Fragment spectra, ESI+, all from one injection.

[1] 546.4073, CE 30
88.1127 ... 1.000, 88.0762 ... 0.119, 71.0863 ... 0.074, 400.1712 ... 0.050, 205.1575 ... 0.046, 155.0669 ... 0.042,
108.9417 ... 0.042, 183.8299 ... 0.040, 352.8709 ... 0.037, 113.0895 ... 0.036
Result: By mass alone: 88.1127 C5H14N+, 88.0762 C4H10NO+.

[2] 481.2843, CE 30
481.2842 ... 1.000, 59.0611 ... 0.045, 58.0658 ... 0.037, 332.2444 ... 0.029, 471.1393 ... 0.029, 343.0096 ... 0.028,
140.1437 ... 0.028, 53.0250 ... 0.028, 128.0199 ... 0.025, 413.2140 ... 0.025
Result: Tentative composition C28H43NaO3P+. This ion alone may not settle the call.

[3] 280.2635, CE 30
280.2625 ... 1.000 (precursor), 263.2364 ... 0.874, 81.0705 ... 0.821 (C6H9+ loss of C12H25NO), 69.0705 ... 0.755 (C5H9+), 95.0859 ... 0.745 (C7H11+ loss of C11H23NO), 245.2262 ... 0.731,
109.1014 ... 0.700 (C8H13+ loss of C10H21NO), 83.0861 ... 0.446 (C6H11+ loss of C12H23NO), 97.1016 ... 0.397 (C7H13+ loss of C11H21NO), 220.0602 ... 0.387
Result: The ion is C18H34NO+.

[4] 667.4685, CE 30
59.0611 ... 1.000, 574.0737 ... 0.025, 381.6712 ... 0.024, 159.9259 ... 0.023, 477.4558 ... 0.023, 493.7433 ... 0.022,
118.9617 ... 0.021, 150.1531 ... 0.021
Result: By mass alone: 59.0611 C2H7N2+. Ranked ion formulas (unconfirmed): C40H63N2O6+ (score 0.15, explains 52%).

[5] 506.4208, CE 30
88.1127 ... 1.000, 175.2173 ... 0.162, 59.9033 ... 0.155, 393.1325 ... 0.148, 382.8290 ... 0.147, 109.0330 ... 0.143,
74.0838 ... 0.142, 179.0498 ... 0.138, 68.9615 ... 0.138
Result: By mass alone: 88.1127 C5H14N+. Ranked ion formulas (unconfirmed): C31H56NO4+ (score 0.37, explains 34%).

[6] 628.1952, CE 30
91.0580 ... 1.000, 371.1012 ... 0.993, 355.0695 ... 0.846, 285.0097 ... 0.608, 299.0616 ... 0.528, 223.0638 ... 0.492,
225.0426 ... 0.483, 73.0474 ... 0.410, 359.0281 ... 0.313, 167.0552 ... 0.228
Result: Reads as siloxane background ion.

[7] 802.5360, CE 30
802.5360 ... 1.000 (precursor), 146.9817 ... 0.578 (C2H5NaO4P+), 86.0970 ... 0.330 (C5H12N+), 619.4701 ... 0.326 (C32H69NaO7P+ loss of C12H9NO), 743.4611 ... 0.296, 71.0736 ... 0.082,
67.0549 ... 0.079 (C5H7+), 71.0861 ... 0.076 (C5H11+), 91.0547 ... 0.067 (C7H7+), 95.0858 ... 0.052 (C7H11+)
Result: Probably PC 36:5, C44H78NO8P, as [M+Na]+.

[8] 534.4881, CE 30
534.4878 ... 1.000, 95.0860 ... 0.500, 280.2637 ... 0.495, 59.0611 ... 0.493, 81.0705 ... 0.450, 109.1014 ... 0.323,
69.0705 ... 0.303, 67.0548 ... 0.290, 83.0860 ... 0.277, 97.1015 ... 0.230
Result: By mass alone: 109.1014 C8H13+, 97.1015 C7H13+, 95.0860 C7H11+, 83.0860 C6H11+, 81.0705 C6H9+, 69.0705 C5H9+, 67.0548 C5H7+.

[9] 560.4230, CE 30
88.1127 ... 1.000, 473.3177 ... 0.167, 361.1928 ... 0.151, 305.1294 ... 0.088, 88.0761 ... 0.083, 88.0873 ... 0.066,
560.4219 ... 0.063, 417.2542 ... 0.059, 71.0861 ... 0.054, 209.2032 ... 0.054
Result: By mass alone: 88.1127 C5H14N+, 88.0873 C3H10N3+, 88.0761 C4H10NO+, 71.0861 C5H11+.

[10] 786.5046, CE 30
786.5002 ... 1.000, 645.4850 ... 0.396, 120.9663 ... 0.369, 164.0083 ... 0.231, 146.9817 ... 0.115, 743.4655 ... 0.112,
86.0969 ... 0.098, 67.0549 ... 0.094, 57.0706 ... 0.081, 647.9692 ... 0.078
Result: By mass alone: 86.0969 C5H12N+, 67.0549 C5H7+, 57.0706 C4H9+.

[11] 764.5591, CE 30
623.5029 ... 1.000 (C34H72O7P+ loss of C10H7N), 184.0733 ... 0.459 (C5H15NO4P+), 91.0548 ... 0.121 (C7H7+), 57.0706 ... 0.113 (C4H9+), 95.0860 ... 0.105 (C7H11+), 67.0549 ... 0.099 (C5H7+),
86.0970 ... 0.094 (C5H12N+), 81.0705 ... 0.092 (C6H9+), 71.0862 ... 0.092 (C5H11+), 79.0548 ... 0.085 (C6H7+)
Result: Tentative composition C44H79NO7P+.

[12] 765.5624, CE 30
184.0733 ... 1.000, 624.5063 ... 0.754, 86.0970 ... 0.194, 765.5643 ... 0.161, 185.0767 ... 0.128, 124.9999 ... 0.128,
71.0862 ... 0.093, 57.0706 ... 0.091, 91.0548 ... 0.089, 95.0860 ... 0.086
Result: By mass alone: 95.0860 C7H11+, 91.0548 C7H7+, 86.0970 C5H12N+, 71.0862 C5H11+, 57.0706 C4H9+.

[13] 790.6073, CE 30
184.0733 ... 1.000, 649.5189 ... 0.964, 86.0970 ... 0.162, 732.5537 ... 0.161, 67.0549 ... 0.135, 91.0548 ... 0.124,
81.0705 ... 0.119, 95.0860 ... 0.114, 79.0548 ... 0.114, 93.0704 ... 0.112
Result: By mass alone: 95.0860 C7H11+, 93.0704 C7H9+, 91.0548 C7H7+, 86.0970 C5H12N+, 81.0705 C6H9+, 79.0548 C6H7+, 67.0549 C5H7+.

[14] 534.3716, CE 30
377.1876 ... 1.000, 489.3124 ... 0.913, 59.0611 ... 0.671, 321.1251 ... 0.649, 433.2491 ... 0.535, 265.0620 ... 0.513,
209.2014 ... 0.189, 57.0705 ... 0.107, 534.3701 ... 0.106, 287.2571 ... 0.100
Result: By mass alone: 59.0611 C2H7N2+, 57.0705 C4H9+.

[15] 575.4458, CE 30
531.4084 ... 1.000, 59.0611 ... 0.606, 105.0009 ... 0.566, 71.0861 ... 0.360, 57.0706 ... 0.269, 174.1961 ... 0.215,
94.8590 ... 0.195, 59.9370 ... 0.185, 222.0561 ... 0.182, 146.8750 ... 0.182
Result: By mass alone: 71.0861 C5H11+.

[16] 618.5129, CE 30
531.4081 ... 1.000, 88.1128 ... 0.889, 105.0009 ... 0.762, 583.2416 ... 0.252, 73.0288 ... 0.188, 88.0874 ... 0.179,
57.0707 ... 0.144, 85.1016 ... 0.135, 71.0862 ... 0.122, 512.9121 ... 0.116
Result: By mass alone: 88.1128 C5H14N+, 88.0874 C3H10N3+, 85.1016 C6H13+, 73.0288 C3H5O2+, 71.0862 C5H11+.

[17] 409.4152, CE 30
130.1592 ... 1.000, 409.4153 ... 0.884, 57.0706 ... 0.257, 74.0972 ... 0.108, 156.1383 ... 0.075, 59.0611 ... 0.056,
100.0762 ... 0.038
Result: By mass alone: 130.1592 C8H20N+, 74.0972 C4H12N+. Ranked ion formulas (unconfirmed): C26H53N2O+ (score 0.47, explains 60%).

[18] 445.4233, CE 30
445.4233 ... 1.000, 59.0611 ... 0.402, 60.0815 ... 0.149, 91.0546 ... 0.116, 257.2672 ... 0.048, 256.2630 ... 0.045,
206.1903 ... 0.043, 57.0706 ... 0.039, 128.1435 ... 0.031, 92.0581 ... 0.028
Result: Tentative composition C30H54NO+. The selected precursor is its M+1 isotope peak.

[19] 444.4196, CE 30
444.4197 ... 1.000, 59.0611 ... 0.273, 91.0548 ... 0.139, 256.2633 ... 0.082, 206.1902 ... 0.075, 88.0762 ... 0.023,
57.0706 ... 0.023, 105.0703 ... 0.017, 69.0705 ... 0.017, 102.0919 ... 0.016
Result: Likely formula C30H53NO ([M+H]+, ion C30H54NO+).

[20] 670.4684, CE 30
119.0858 ... 1.000 (C9H11+), 653.4413 ... 0.130, 91.0548 ... 0.040 (C7H7+), 111.0444 ... 0.021, 133.0650 ... 0.020
Result: Tentative composition C40H64NO7+.

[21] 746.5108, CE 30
184.0733 ... 1.000, 86.0970 ... 0.163 (C5H12N+), 125.0000 ... 0.093, 746.5066 ... 0.078 (precursor), 120.9664 ... 0.042, 60.0815 ... 0.036,
164.0083 ... 0.028
Result: The ion is C41H74NNaO7P+. Likely class: Glycerophospholipids. This ion alone may not settle the call.

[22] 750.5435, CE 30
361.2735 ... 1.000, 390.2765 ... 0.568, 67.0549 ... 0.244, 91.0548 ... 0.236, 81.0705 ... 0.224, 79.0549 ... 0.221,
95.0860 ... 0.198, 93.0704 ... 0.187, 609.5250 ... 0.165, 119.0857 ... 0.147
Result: The ion is C43H77NO7P+.

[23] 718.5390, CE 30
577.5192 ... 1.000, 95.0861 ... 0.554 (C7H11+), 57.0707 ... 0.499 (C4H9+), 81.0705 ... 0.470 (C6H9+), 71.0862 ... 0.451 (C5H11+), 69.0706 ... 0.389 (C5H9+),
67.0550 ... 0.384 (C5H7+), 83.0862 ... 0.339 (C6H11+), 109.1017 ... 0.253 (C8H13+), 85.1018 ... 0.252 (C6H13+)
Result: The ion is C39H77NO8P+. Likely class: Glycerophospholipids.

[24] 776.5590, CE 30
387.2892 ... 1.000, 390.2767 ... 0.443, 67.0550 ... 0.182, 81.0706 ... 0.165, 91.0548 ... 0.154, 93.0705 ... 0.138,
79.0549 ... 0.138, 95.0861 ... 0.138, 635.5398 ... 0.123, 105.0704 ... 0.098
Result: The ion is C45H79NO7P+.

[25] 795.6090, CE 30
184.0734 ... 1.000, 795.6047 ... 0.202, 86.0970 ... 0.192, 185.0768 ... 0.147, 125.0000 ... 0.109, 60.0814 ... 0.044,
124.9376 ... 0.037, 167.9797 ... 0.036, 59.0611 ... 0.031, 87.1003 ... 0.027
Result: Probably PC O-38:5, C46H84NO7P, as [M+H]+. The selected precursor is its M+1 isotope peak.

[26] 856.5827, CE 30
856.5828 ... 1.000 (precursor), 146.9819 ... 0.538 (C2H5NaO4P+), 86.0971 ... 0.421 (C5H12N+), 673.5159 ... 0.353 (C36H75NaO7P+ loss of C12H9NO), 797.5069 ... 0.263, 184.0731 ... 0.127,
67.0548 ... 0.127 (C5H7+), 79.0548 ... 0.085 (C6H7+), 91.0549 ... 0.078 (C7H7+), 752.4298 ... 0.070
Result: Likely formula C48H84NO8P ([M+Na]+, ion C48H84NNaO8P+). Likely class: Glycerophospholipids.

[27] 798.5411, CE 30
184.0734 ... 1.000, 798.5341 ... 0.278, 86.0971 ... 0.274 (C5H12N+), 125.0002 ... 0.095, 739.4677 ... 0.084, 162.9555 ... 0.082 (C2H5KO4P+),
185.0767 ... 0.056, 59.0611 ... 0.041, 60.0815 ... 0.040, 71.0736 ... 0.029
Result: Probably PC 34:1, C42H82NO8P, as [M+K]+. This ion alone may not settle the call.

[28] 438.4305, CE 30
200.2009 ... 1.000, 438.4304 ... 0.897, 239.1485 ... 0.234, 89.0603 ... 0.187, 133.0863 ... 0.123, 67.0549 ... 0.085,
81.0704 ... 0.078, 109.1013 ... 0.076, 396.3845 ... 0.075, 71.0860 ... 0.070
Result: By mass alone: 133.0863 C6H13O3+, 109.1013 C8H13+, 89.0603 C4H9O2+, 81.0704 C6H9+, 71.0860 C5H11+, 67.0549 C5H7+.

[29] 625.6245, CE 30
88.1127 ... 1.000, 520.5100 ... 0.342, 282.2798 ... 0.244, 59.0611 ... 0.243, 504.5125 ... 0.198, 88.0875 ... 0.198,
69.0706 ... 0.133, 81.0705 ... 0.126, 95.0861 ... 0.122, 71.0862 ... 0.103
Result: By mass alone: 95.0861 C7H11+, 88.1127 C5H14N+, 88.0875 C3H10N3+, 81.0705 C6H9+, 71.0862 C5H11+. Ranked ion formulas (unconfirmed): C39H81N2O3+ (score 0.40, explains 38%).

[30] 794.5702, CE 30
653.5510 ... 1.000, 184.0735 ... 0.291 (C5H15NO4P+), 81.0706 ... 0.140 (C6H9+), 95.0861 ... 0.134 (C7H11+), 57.0707 ... 0.132 (C4H9+), 67.0550 ... 0.124 (C5H7+),
91.0549 ... 0.107 (C7H7+), 71.0862 ... 0.102 (C5H11+), 79.0549 ... 0.084 (C6H7+), 85.1019 ... 0.077 (C6H13+)
Result: The ion is C45H81NO8P+. Likely class: Glycerophospholipids.

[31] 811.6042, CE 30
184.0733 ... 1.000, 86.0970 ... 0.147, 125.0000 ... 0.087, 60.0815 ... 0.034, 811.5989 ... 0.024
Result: Probably PC 38:4, C46H84NO8P, as [M+H]+. The selected precursor is its M+1 isotope peak.

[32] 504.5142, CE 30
504.5144 ... 1.000 (precursor), 266.2844 ... 0.712 (C18H36N+), 95.0861 ... 0.285 (C7H11+), 81.0706 ... 0.259 (C6H9+), 83.0862 ... 0.194 (C6H11+), 67.0550 ... 0.183 (C5H7+),
69.0706 ... 0.172 (C5H9+), 109.1017 ... 0.169 (C8H13+), 256.2636 ... 0.151 (C16H34NO+), 97.1017 ... 0.140 (C7H13+)
Result: Tentatively N-[(9Z,12Z)-octadeca-9,12-dienyl]hexadecanamide, CCCCCC=CCC=CCCCCCCCCNC(=O)CCCCCCCCCCCCCCC or a related isomer (C34H65NO, [M+H]+).
Ranked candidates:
- 0.54 N-[(9Z,12Z)-octadeca-9,12-dienyl]hexadecanamide, CCCCCC=CCC=CCCCCCCCCNC(=O)CCCCCCCCCCCCCCC as [M+H]+
- 0.05 N-[(Z)-18-hydroxyoctadec-9-enyl]hexadecanamide, CCCCCCCCCCCCCCCC(=O)NCCCCCCCCC=CCCCCCCCCO as [M+H-H2O]+
- 0.04 N-[(E,2S,3R)-3-hydroxyoctadec-4-en-2-yl]hexadecanamide, CCCCCCCCCCCCCC=CC(O)C(C)NC(=O)CCCCCCCCCCCCCCC as [M+H-H2O]+
- 0.37 not listed

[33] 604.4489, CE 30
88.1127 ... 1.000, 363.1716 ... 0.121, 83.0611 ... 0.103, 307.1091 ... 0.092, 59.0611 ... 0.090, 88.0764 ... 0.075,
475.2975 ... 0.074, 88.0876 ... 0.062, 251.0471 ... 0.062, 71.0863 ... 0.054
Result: By mass alone: 88.1127 C5H14N+, 88.0876 C3H10N3+, 88.0764 C4H10NO+, 83.0611 C4H7N2+, 71.0863 C5H11+.

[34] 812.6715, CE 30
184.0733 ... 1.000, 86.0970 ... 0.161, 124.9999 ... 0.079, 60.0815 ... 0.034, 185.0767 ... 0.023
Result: Probably SM 42:3;O2, C47H91N2O6P, as [M+H]+. The selected precursor is its M+1 isotope peak.
